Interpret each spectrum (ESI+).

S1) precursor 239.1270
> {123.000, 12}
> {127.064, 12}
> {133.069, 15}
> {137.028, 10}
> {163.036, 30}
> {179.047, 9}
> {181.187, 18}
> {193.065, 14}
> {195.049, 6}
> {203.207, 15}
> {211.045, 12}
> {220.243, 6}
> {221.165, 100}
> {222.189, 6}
Ion formula probably C13H19O4+. This scan alone may not settle the call. Much of the strong signal is not assigned to this ion. Elutes at 6.6 min.

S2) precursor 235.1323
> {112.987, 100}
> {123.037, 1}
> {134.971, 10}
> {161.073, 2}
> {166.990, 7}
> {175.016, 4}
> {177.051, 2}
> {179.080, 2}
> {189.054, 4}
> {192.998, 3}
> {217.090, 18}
Ion formula C14H19O3+; adduct and structure open. This scan alone may not settle the call. Much of the strong signal is not assigned to this ion. Elutes at 6.9 min.

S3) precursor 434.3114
> {115.075, 10} = C6H11O2+
> {116.113, 5}
> {149.888, 5}
> {244.996, 12}
> {250.730, 5}
> {292.202, 12} = C16H26N3O2+
> {330.264, 6} = C19H32N5+
> {363.382, 5}
> {376.260, 100} = C21H34N3O3+ loss of C2H6N2
> {434.312, 43} = precursor
Ion formula probably C23H40N5O3+. This scan alone may not settle the call. Estimated probability 0.73. Elutes at 6.9 min.

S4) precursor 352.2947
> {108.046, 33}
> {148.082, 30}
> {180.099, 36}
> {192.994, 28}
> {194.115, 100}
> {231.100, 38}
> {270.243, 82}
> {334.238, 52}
Ion formula probably C20H38N3O2+. This scan alone may not settle the call. Elutes at 9.0 min.

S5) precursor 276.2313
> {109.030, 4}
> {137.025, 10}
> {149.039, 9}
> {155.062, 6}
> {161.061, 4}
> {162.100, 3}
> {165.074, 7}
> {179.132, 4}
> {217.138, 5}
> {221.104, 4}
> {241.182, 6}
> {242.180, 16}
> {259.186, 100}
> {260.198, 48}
Ion formula C18H30NO+; adduct and structure open. This scan alone may not settle the call. Much of the strong signal is not assigned to this ion. Elutes at 9.0 min.

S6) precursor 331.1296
> {98.984, 2}
> {101.059, 6} = C5H9O2+
> {149.059, 2}
> {175.015, 100} = C6H8O4P+
> {181.026, 1}
> {227.047, 8} = C10H12O4P+
> {231.078, 16} = C10H16O4P+
> {247.181, 1}
> {275.068, 17} = C11H16O6P+ loss of C4H8
> {331.130, 41} = precursor
Ion formula probably C15H24O6P+. Estimated probability 0.50. Elutes at 9.4 min.
Structure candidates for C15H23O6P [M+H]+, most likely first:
  CCCCOP(=O)(OCC1(CO)COC1)Oc1ccccc1 (in silico) (0.15)
  something else (0.85)

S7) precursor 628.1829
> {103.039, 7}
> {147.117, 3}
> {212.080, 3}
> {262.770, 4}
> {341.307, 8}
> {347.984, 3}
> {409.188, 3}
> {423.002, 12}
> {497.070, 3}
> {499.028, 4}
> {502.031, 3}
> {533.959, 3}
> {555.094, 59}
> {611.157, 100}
Precursor loses NH3 to 611.157. Small ions: 103.039 C4H7O3+. Formula candidates: C34H31ClN3O7+ (65% of fragment height); C25H33F3NO14+ (68% of fragment height). Elutes at 9.4 min.

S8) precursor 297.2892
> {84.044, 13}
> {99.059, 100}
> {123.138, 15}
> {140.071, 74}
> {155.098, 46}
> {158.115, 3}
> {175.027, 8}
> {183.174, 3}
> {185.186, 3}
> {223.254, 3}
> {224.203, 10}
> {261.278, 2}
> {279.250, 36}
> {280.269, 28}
Ion formula probably C18H37N2O+. Much of the strong signal is not assigned to this ion. Elutes at 9.5 min.

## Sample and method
Sample origin: Homo sapiens
Mass spectrometer: LTQ Orbitrap Velos
Treatment: icMERS-CoV infection
Method: lipidomics, positive mode
Time: 12 hours
Material: Calu-3 2B4 cells
Project: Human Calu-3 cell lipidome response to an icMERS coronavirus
